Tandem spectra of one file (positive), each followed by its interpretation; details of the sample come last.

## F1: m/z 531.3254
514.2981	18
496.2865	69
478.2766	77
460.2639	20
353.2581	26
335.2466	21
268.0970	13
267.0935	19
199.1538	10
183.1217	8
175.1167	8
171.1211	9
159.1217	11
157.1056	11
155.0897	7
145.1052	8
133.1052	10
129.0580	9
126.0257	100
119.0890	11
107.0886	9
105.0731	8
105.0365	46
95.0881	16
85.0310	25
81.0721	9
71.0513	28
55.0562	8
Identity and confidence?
Losses from the precursor: NH3 to 514.2981, H2O + NH3 to 496.2865. It comes off at 5.3 min.

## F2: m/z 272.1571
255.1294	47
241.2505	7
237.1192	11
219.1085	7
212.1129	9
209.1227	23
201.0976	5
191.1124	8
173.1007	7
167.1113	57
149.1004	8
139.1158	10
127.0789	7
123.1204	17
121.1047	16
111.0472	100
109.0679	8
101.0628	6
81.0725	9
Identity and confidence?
Losses from the precursor: NH3 to 255.1294, H2O + NH3 to 237.1192. It comes off at 4.6 min.

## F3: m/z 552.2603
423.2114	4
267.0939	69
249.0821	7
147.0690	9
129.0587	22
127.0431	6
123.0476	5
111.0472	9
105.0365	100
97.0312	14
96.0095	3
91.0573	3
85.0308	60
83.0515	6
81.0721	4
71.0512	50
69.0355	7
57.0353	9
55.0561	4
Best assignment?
Best ion formula, uncertain: C26H43NNaO8S+. This ion alone may not settle the call. It comes off at 5.2 min.
Annotated peaks: 123.0476: C4H11O2S+; 105.0365: C4H9OS+

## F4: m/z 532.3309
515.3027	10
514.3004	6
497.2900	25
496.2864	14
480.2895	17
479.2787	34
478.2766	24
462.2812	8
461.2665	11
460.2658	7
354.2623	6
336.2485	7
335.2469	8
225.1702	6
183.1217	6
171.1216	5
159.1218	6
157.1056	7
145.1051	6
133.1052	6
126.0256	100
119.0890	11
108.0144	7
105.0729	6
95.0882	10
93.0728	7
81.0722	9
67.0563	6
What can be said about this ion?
Best ion formula, uncertain: C27H50NO7S+. This ion alone may not settle the call. It comes off at 5.2 min.

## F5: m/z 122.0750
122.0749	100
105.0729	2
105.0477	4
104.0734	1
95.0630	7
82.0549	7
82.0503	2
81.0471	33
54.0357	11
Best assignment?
Losses from the precursor: NH3 to 105.0477, HCN to 95.0630. It comes off at 8.3 min.

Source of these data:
Sample origin: Mus musculus
MS platform: Q Exactive
Data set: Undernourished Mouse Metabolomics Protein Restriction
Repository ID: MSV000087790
